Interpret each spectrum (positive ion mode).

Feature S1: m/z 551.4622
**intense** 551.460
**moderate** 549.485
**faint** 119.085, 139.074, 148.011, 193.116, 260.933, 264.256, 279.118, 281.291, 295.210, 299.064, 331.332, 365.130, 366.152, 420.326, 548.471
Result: Tentative composition C32H64NaO5+. Another ion of the same compound would help confirm this. tR 12.4 min.

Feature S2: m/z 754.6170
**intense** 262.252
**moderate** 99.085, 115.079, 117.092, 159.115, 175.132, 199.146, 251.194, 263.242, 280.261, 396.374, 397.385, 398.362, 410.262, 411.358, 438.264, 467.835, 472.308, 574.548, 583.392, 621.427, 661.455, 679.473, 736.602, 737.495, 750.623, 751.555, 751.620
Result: C44H84NO8+; most likely C44H83NO8 as [M+H]+. No structure assigned. tR 12.5 min.

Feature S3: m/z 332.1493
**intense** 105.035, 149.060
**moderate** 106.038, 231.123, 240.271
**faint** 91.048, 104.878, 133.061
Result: Composition C18H22NO5+; not identified further. A better scan would help confirm this. tR 12.5 min.

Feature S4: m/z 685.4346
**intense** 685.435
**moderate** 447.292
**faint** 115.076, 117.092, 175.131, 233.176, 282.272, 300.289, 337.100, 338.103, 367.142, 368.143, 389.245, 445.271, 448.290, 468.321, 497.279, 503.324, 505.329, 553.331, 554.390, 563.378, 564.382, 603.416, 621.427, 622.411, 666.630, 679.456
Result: Tentative composition C42H63NaO4P+. Another ion of the same compound would help confirm this. tR 12.6 min.

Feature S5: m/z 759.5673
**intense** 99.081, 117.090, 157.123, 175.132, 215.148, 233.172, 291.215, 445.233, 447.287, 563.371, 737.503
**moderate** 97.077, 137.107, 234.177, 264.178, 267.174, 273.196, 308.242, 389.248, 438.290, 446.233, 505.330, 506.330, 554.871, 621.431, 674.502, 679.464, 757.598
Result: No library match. No confident formula. Fragments with one fitting formula: 137.107 C8H13N2+, 99.081 C6H11O+. tR 12.6 min.

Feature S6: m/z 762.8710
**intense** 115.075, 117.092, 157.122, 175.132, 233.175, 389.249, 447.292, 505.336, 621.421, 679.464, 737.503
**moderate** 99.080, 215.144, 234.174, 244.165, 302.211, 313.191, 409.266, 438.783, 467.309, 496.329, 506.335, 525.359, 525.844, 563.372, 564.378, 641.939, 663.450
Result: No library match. No confident formula. Fragments with one fitting formula: 157.122 C9H17O2+. tR 12.6 min.

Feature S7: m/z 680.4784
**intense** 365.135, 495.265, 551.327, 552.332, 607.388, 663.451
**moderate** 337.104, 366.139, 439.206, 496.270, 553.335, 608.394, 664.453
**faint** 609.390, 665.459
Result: [M+NH4]+ of C42H63O4P, probably Tris(2,4-di-tert-butylphenyl)phosphate, CC(C)(C)c1ccc(OP(=O)(Oc2ccc(C(C)(C)C)cc2C(C)(C)C)Oc2ccc(C(C)(C)C)cc2C(C)(C)C)c(C(C)(C)C)c1. Likely class: Organic phosphoric acids and derivatives. A better scan would help confirm this. Estimated probability 0.75. tR 12.6 min.
Peak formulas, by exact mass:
  663.451 C42H64O4P+
  607.388 C38H56O4P+
  551.327 C34H48O4P+
  495.265 C30H40O4P+
Ranked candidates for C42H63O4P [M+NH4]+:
  Tris(2,4-di-tert-butylphenyl)phosphate, CC(C)(C)c1ccc(OP(=O)(Oc2ccc(C(C)(C)C)cc2C(C)(C)C)Oc2ccc(C(C)(C)C)cc2C(C)(C)C)c(C(C)(C)C)c1: 0.75
  other: 0.25

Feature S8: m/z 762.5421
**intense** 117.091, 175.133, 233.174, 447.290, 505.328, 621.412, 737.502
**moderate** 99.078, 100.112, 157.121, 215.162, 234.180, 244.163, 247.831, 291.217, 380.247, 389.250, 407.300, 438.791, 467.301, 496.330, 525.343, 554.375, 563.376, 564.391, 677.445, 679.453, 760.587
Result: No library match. No confident formula. Fragments with one fitting formula: 117.091 C6H13O2+, 100.112 C6H14N+. tR 12.6 min.

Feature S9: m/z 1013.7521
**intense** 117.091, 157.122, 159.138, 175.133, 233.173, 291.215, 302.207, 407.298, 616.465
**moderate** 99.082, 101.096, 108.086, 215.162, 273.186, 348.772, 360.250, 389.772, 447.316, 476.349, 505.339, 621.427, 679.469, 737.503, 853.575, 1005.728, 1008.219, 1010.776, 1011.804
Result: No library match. No confident formula. Fragments with one fitting formula: 159.138 C9H19O2+, 157.122 C9H17O2+, 101.096 C6H13O+. tR 12.7 min.

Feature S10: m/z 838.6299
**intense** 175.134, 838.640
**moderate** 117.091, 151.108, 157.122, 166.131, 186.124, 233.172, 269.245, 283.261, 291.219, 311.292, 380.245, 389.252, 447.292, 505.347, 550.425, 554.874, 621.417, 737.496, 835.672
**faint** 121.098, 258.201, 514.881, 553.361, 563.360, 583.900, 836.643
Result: Tentative composition C46H89NNaO10+. Another ion of the same compound would help confirm this. Estimated probability 0.69. tR 12.7 min.
Peak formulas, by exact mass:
  838.640 C46H89NNaO10+ precursor
  505.347 C28H50NaO6+
  311.292 C20H39O2+
  291.219 C18H29NO2+•
  283.261 C18H35O2+
  269.245 C17H33O2+
  157.122 C9H17O2+
  151.108 C8H16NaO+
  117.091 C6H13O2+

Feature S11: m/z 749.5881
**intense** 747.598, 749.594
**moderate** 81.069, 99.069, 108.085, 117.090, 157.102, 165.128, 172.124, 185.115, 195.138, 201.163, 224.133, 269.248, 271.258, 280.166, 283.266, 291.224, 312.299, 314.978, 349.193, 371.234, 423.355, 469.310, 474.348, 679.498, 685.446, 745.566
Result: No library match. No confident formula. Fragments with one fitting formula: 165.128 C11H17O+, 81.069 C6H9+. tR 12.7 min.

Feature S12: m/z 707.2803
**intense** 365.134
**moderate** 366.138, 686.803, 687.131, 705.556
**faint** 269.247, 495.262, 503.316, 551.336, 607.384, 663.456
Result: Tentative composition C40H44NaO10+. Estimated probability 0.57. tR 12.8 min.
Peak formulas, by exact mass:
  495.262 C35H36NaO+
  365.134 C20H22NaO5+
  269.247 C17H33O2+

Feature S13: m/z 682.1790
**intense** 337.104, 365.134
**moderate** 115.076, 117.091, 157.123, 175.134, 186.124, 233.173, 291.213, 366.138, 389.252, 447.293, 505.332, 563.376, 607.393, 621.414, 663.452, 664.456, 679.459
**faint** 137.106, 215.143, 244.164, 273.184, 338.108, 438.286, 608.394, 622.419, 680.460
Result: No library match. No confident formula. Fragments with one fitting formula: 157.123 C9H17O2+, 117.091 C6H13O2+. tR 12.8 min.

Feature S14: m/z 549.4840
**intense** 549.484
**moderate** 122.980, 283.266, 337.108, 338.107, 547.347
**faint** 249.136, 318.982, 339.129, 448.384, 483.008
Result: Tentative composition C33H66NaO4+. Another ion of the same compound would help confirm this. tR 12.8 min.

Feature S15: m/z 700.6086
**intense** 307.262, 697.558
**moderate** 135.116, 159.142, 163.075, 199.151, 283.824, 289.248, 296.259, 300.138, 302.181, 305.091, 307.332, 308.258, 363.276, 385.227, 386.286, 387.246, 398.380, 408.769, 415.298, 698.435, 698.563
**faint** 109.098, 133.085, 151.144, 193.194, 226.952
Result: Tentative composition C41H82NO7+. A better scan would help confirm this. tR 12.8 min.

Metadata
Organism or sample type: Homo sapiens
MS platform: maXis
Study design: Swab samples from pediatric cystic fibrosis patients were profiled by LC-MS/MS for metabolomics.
Clinical group: pediatric cystic fibrosis
Method: maXis LC-MS/MS
Data set: Pediatric CF samples
MassIVE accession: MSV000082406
